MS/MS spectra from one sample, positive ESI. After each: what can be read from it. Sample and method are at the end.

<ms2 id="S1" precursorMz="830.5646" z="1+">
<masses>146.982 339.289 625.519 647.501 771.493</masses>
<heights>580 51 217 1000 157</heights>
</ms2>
Likely formula C46H82NO8P ([M+Na]+, ion C46H82NNaO8P+). Class: Glycerophospholipids. Elutes at 18.8 min.
Peak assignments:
- m/z 146.982 C2H5NaO4P+
- m/z 339.289 C21H39O3+
- m/z 771.493 C43H73NaO8P+ loss of C3H9N

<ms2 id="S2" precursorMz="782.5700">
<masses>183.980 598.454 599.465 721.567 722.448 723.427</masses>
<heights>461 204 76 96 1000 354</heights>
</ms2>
Best ion formula, uncertain: C44H81NO8P+. A better scan would help confirm this. Much of the strong signal is not assigned to this ion. Elutes at 19.2 min.

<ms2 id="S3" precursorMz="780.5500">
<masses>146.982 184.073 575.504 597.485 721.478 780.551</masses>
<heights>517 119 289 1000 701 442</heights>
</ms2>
Likely formula C42H80NO8P ([M+Na]+, ion C42H80NNaO8P+). Class: Glycerophospholipids. Elutes at 19.2 min.
Peak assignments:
- m/z 146.982 C2H5NaO4P+
- m/z 575.504 C37H67O4+
- m/z 721.478 C39H71NaO8P+ loss of C3H9N
- m/z 780.551 precursor

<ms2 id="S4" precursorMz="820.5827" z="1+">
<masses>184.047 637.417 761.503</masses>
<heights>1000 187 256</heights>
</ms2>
Best ion formula, uncertain: C47H83NO8P+. A better scan would help confirm this. Elutes at 19.2 min.

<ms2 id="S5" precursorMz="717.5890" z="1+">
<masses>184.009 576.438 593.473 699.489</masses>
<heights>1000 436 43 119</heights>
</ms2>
Best ion formula, uncertain: C40H82N2O6P+. A better scan would help confirm this. Elutes at 19.3 min.

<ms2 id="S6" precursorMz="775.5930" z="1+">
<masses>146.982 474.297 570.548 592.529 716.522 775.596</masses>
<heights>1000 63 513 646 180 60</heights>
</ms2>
Best ion formula, uncertain: C42H84N2O8P+. A better scan would help confirm this. Elutes at 19.4 min.
Peak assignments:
- m/z 474.297 C24H45NO6P+
- m/z 592.529 C37H70NO4+
- m/z 716.522 C39H75NO8P+ loss of C3H9N
- m/z 775.596 precursor

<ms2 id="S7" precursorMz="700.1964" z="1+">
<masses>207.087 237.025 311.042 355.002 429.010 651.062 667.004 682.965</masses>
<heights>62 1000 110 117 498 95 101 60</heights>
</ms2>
Likely siloxane background ion. A better scan would help confirm this. Elutes at 19.4 min.

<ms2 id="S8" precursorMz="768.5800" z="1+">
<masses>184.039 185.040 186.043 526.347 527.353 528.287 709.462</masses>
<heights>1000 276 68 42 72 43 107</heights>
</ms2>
Best ion formula, uncertain: C44H81NO7P+. The selected precursor is its M+2 isotope peak. Elutes at 19.6 min.

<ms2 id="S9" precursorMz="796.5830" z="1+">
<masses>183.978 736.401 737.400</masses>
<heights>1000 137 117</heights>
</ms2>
Best ion formula, uncertain: C45H83NO8P+. A better scan would help confirm this. Elutes at 19.6 min.

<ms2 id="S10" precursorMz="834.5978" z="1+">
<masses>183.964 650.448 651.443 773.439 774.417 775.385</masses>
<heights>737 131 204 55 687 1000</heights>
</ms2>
Best ion formula, uncertain: C48H85NO8P+. A better scan would help confirm this. Much of the strong signal is not assigned to this ion. Elutes at 19.7 min.

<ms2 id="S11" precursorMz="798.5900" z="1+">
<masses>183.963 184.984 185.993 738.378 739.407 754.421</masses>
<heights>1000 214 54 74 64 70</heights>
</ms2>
Best ion formula, uncertain: C45H83NO8P+. The selected precursor is its M+2 isotope peak. Elutes at 19.7 min.

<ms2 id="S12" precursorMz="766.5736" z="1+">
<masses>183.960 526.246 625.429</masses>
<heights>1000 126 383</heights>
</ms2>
Best ion formula, uncertain: C44H81NO7P+. A better scan would help confirm this. Much of the strong signal is not assigned to this ion. Elutes at 19.7 min.

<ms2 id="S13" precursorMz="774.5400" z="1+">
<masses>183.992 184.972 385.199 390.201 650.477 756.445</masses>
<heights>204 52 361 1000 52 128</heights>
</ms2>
The ion is C45H77NO7P+. A better scan would help confirm this. Elutes at 19.8 min.

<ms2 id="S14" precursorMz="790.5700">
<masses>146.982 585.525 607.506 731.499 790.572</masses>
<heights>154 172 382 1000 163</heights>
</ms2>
Likely formula C44H82NO7P ([M+Na]+, ion C44H82NNaO7P+). Class: Glycerophospholipids. Elutes at 19.9 min.
Peak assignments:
- m/z 146.982 C2H5NaO4P+
- m/z 585.525 C39H69O3+
- m/z 731.499 C41H73NaO7P+ loss of C3H9N
- m/z 790.572 precursor

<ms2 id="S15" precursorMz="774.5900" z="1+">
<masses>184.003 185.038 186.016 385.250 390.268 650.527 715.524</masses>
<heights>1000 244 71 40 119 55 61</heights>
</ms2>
Best ion formula, uncertain: C46H80NO8+. Elutes at 20.0 min.

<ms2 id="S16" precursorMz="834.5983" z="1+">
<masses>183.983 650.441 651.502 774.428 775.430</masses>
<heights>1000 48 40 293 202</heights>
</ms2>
The ion is C48H85NO8P+. A better scan would help confirm this. Much of the strong signal is not assigned to this ion. Elutes at 20.1 min.

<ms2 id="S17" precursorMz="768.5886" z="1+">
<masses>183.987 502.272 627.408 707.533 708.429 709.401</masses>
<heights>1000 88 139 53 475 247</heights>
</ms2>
Best ion formula, uncertain: C44H83NO7P+. A better scan would help confirm this. Elutes at 20.2 min.

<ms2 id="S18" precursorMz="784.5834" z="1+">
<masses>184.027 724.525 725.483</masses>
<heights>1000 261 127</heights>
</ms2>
The ion is C44H83NO8P+. A better scan would help confirm this. Elutes at 20.2 min.

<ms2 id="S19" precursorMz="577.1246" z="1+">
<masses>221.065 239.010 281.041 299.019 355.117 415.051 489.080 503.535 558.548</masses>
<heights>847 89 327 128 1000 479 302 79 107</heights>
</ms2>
Likely siloxane background ion. A better scan would help confirm this. Elutes at 20.2 min.

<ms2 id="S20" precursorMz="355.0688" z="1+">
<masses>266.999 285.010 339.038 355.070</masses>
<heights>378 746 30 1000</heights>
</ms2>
Likely siloxane background ion. Elutes at 20.3 min.

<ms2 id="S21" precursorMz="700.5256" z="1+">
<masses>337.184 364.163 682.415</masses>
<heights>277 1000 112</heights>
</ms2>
Likely the lipid PE 34:1 (C39H76NO8P, [M+H-H2O]+). Elutes at 20.5 min.

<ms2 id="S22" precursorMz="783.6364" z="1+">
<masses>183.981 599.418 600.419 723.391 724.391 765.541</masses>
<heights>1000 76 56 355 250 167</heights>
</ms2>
Best ion formula, uncertain: C45H88N2O6P+. A better scan would help confirm this. Elutes at 20.7 min.

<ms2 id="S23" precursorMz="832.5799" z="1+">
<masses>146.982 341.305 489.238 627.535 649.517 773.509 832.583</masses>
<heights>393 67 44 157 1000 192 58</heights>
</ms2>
A weak lead: PC 38:4, C46H84NO8P, [M+Na]+. Elutes at 20.7 min.
Peak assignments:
- m/z 146.982 C2H5NaO4P+
- m/z 341.305 C21H41O3+
- m/z 489.238 C25H39NaO6P+
- m/z 773.509 C43H75NaO8P+ loss of C3H9N
- m/z 832.583 precursor

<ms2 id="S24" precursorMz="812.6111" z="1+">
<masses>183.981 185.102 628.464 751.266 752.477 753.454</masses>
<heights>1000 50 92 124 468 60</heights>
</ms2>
Best ion formula, uncertain: C46H87NO8P+. A better scan would help confirm this. Elutes at 20.9 min.

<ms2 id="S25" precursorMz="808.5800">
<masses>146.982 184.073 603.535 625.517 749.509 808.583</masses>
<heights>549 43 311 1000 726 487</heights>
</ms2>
Best ion formula, uncertain: C44H84NNaO8P+. Class: Glycerophospholipids. Elutes at 20.9 min.
Peak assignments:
- m/z 146.982 C2H5NaO4P+
- m/z 603.535 C39H71O4+
- m/z 749.509 C41H75NaO8P+ loss of C3H9N
- m/z 808.583 precursor

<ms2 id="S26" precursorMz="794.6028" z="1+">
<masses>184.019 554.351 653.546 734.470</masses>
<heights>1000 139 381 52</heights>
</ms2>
Best ion formula, uncertain: C46H85NO7P+. A better scan would help confirm this. Much of the strong signal is not assigned to this ion. Elutes at 21.0 min.

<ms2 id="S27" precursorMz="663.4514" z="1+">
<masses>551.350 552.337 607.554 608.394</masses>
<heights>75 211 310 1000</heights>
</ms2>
The ion is C42H64O4P+. A better scan would help confirm this. Elutes at 21.0 min.

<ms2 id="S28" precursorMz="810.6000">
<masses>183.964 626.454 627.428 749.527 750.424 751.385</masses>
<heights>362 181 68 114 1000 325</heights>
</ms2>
Best ion formula, uncertain: C46H85NO8P+. Much of the strong signal is not assigned to this ion. Elutes at 21.0 min.

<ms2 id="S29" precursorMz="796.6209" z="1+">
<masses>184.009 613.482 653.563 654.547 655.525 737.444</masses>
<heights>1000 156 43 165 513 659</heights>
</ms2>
Best ion formula, uncertain: C46H87NO7P+. A better scan would help confirm this. Elutes at 21.1 min.

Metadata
Instrument: LTQ Velos ETD
Run type: pooled QC
Method: LC-MS/MS lipidomics, positive mode
Study: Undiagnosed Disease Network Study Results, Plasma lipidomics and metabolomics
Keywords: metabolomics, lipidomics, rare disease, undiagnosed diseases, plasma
